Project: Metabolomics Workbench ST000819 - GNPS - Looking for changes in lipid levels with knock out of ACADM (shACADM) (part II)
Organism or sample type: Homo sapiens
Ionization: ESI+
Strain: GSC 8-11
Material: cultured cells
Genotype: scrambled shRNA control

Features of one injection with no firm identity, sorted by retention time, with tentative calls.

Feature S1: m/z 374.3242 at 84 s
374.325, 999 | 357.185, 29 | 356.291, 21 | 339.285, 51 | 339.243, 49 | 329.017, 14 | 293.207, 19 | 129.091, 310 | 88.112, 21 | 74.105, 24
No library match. Formula candidates: C21H44NO4+ 0.22. Low-mass fragments fit 129.091 C7H13O2+, 88.112 C5H14N+.

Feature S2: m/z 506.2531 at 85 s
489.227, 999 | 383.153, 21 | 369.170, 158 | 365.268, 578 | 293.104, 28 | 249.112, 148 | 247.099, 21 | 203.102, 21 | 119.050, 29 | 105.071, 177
Best ion formula, uncertain: C30H36NO6+. Confidence 0.57.
Fragment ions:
  249.112 C14H17O4+
  369.170 C22H25O5+
  489.227 C30H33O6+

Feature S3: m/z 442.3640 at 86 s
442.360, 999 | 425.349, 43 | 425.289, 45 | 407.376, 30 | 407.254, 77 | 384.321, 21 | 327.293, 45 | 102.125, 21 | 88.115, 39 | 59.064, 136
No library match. Formula: undetermined.

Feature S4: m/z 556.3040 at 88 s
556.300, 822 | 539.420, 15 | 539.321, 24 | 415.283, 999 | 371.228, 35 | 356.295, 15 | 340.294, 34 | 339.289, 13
Best ion formula, uncertain: C28H47NO8P+. Likely class: Glycerophospholipids. Confidence 0.75.
Fragment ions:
  415.283 C26H39O4+
  556.300 C28H47NO8P+ precursor

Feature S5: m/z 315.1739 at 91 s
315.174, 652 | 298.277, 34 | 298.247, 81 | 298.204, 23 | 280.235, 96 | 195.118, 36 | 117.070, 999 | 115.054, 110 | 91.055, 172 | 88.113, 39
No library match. Formula candidates: C23H23O+ 0.87. Assuming C23H23O+: main product ions: 117.070 C9H9+, 115.054 C9H7+, 91.055 C7H7+.

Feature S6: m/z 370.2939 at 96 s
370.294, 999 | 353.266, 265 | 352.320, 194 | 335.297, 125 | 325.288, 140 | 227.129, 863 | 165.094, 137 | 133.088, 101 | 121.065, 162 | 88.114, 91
Composition C21H40NO4+; not identified further. This scan alone may not settle the call.

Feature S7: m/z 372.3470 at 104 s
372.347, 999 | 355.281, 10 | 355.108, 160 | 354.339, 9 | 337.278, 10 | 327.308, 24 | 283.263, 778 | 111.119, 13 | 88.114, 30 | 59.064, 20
[M]+ of C22H46NO3; a weak lead is 2-hexadecanoyloxyethyl-(2-hydroxyethyl)-dimethylazanium, CCCCCCCCCCCCCCCC(=O)OCC[N+](C)(C)CCO or something close to it. This scan alone may not settle the call. Confidence 0.64.
Fragment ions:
  283.263 C18H35O2+
  372.347 C22H46NO3+ precursor
Possible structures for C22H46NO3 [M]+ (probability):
  2-hexadecanoyloxyethyl-(2-hydroxyethyl)-dimethylazanium, CCCCCCCCCCCCCCCC(=O)OCC[N+](C)(C)CCO, p=0.64
  none of these, p=0.36

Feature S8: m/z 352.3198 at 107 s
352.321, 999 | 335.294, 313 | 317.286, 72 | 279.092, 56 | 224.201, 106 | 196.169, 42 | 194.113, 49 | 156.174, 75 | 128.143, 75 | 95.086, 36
Tentatively the lipid NAE 20:2 (C22H41NO2, [M+H]+). Confidence 0.50.
Fragment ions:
  95.086 C7H11+
  128.143 C8H18N+
  156.174 C10H22N+
  196.169 C12H22NO+
  224.201 C14H26NO+
  335.294 C22H39O2+
  352.321 C22H42NO2+ precursor

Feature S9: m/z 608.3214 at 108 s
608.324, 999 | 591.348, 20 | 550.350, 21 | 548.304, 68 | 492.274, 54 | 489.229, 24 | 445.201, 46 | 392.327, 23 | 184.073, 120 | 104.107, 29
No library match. Formula candidates: C30H51NNaO8S+ 0.34. Low-mass fragments fit 104.107 C5H14NO+. Possible markers: 104.107 (choline).

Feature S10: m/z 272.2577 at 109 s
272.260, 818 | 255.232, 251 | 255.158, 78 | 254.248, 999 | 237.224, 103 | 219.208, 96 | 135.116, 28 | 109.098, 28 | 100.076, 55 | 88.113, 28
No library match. Formula candidates: C16H34NO2+ 0.97. The first would be C16H33NO2 as [M+H]+. Assuming C16H34NO2+: fragments: 255.232 C16H31O2+, 254.248 C16H32NO+, 100.076 C5H10NO+. Losses from the precursor: NH3 to 255.232, H2O to 254.248.

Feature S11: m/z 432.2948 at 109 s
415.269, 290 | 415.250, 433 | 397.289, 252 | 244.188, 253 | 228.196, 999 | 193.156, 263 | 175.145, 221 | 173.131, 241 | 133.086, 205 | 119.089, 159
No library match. Formula: undetermined. Losses from the precursor: NH3 to 415.269. Low-mass fragments fit 173.131 C13H17+, 133.086 C6H13O3+. Possible markers: 133.086 (polyethylene glycol unit).

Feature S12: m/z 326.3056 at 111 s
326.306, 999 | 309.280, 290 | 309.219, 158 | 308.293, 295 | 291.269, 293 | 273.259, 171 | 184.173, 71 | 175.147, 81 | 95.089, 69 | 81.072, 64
Composition C20H40NO2+; not identified further.

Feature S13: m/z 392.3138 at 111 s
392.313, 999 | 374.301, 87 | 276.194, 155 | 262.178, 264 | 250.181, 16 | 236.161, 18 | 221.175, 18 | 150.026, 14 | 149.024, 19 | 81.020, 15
Best ion formula, uncertain: C22H43NNaO3+. This ion alone may not settle the call. Confidence 0.59.
Fragment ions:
  236.161 C12H23NNaO2+
  262.178 C14H25NNaO2+
  276.194 C15H27NNaO2+
  374.301 C22H41NNaO2+
  392.313 C22H43NNaO3+ precursor

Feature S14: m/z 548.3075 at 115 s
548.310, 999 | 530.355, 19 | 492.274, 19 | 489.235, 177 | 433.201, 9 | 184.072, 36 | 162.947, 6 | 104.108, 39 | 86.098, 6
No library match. Formula: undetermined. Losses from the precursor: C3H9N to 489.235. Low-mass fragments fit 104.108 C5H14NO+. Possible markers: 104.108 (choline).

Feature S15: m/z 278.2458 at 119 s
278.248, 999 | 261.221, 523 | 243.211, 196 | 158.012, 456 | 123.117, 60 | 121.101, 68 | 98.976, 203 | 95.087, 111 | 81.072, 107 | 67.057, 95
Best ion formula, uncertain: C18H32NO+.

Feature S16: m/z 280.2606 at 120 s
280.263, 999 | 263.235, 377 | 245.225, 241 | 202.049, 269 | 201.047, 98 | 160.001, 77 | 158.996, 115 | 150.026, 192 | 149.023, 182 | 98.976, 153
Best ion formula, uncertain: C18H34NO+.

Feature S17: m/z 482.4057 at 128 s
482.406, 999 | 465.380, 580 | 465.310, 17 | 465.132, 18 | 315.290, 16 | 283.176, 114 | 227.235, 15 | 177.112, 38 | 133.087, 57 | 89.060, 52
Ion C25H56NO7+, likely [M+NH4]+ of C25H52O7; structure open. Likely class: Organooxygen compounds. Confidence 0.85.
Fragment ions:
  283.176 C12H27O7+
  465.380 C25H53O7+
  482.406 C25H56NO7+ precursor
Possible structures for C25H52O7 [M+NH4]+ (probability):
  CCCCCCCCCCCCCOCCOCCOCCOCCOCCOCCO, p=0.33
  CC(C)CCCCCCCCCCOCCOCCOCCOCCOCCOCCO, p=0.15
  none of these, p=0.52

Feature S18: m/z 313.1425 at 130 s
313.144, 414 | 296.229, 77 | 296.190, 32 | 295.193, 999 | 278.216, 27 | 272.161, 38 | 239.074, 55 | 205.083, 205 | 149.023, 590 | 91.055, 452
Composition C19H21O4+; not identified further. This scan alone may not settle the call.

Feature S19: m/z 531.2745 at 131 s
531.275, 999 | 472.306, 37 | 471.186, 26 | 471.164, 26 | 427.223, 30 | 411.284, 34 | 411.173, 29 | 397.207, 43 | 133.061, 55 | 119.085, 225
Best ion formula, uncertain: C33H39O6+. This ion alone may not settle the call.

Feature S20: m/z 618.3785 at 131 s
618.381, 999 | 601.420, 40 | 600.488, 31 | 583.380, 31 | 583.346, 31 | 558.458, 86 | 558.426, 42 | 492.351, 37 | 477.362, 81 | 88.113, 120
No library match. Formula: undetermined. Losses from the precursor: C2H8NO4P to 477.362. Low-mass fragments fit 88.113 C5H14N+.

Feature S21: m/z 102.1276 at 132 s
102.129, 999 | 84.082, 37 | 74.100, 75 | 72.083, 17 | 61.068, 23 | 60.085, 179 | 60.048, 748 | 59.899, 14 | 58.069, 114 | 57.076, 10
Best ion formula, uncertain: C6H16N+.

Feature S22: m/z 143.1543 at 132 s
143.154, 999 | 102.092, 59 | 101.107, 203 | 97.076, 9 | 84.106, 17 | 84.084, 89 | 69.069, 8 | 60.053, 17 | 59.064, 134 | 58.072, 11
Ion C8H19N2+, likely [M+H]+ of C8H18N2; structure open.

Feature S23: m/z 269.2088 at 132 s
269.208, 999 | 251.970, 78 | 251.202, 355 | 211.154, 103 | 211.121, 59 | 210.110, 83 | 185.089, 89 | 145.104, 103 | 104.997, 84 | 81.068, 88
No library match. Formula: undetermined.

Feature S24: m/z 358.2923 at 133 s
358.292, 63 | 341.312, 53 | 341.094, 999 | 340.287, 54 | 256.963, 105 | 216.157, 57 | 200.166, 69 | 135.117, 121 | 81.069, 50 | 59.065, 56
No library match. Formula: undetermined. Low-mass fragments fit 135.117 C10H15+, 81.069 C6H9+.

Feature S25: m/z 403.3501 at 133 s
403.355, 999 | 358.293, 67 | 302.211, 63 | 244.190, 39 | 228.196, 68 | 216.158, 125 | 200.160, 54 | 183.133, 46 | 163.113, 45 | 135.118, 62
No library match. Formula candidates: C22H47N2O4+ 0.09. Losses from the precursor: C2H7N to 358.293.

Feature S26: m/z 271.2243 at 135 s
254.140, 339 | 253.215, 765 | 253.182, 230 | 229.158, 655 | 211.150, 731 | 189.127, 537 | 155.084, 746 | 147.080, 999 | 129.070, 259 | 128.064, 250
Best ion formula, uncertain: C16H31O3+. This scan alone may not settle the call.

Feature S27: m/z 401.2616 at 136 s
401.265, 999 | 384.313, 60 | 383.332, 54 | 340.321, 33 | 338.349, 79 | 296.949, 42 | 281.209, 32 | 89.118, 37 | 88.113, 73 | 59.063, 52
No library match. Formula: undetermined.

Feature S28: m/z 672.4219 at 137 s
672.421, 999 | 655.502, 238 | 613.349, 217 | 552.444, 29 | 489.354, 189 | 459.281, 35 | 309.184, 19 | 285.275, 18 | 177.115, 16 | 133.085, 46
Best ion formula, uncertain: C33H64NNaO9P+. This scan alone may not settle the call. Confidence 0.70.
Fragment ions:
  309.184 C21H25O2+
  613.349 C30H55NaO9P+
  672.421 C33H64NNaO9P+ precursor

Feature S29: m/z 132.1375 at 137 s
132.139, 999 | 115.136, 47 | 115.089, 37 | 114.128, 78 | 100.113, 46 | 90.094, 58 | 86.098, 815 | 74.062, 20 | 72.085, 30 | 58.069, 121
Best ion formula, uncertain: C7H18NO+. This scan alone may not settle the call.

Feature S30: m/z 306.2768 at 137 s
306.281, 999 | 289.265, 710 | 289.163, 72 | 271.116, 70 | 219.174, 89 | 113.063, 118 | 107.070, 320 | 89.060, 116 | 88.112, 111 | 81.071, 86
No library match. Formula: undetermined. Low-mass fragments fit 107.070 C4H11O3+, 89.060 C4H9O2+, 88.112 C5H14N+. Possible markers: 89.060 (polyethylene glycol unit).

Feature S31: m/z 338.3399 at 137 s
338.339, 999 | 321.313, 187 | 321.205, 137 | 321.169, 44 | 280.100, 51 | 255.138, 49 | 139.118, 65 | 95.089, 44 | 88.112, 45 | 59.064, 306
Best ion formula, uncertain: C22H44NO+. This scan alone may not settle the call.

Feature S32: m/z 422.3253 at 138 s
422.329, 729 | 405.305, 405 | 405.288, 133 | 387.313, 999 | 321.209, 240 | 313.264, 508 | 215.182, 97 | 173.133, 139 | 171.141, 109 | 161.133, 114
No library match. Formula: undetermined. Low-mass fragments fit 161.133 C12H17+.

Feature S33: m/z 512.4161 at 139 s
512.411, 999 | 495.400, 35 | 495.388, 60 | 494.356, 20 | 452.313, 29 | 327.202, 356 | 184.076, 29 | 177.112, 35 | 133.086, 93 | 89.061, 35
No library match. Formula: undetermined. Losses from the precursor: NH3 to 495.388. Low-mass fragments fit 133.086 C6H13O3+. Possible markers: 133.086 (polyethylene glycol unit).

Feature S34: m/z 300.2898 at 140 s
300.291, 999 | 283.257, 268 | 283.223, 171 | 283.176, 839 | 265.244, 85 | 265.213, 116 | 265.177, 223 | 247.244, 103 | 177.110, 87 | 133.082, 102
Best ion formula, uncertain: C18H38NO2+. Much of the strong signal is not assigned to this ion.
